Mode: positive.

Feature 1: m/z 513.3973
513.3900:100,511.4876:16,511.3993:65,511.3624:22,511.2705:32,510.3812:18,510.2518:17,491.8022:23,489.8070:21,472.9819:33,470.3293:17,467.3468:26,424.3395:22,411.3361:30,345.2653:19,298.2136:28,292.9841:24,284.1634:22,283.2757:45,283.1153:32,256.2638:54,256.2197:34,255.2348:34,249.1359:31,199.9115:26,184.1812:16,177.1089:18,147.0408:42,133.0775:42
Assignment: Ion formula probably C33H53O4+. A better scan would help confirm this. Some main peaks are unassigned, so the spectrum may be mixed. Observed at 607 s.

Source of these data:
Source: Homo sapiens
Instrument: maXis impact HD
Sample: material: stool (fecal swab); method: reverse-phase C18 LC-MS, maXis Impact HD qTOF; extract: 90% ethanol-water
Dataset: American Gut Phase 1 - Metabolomics
MassIVE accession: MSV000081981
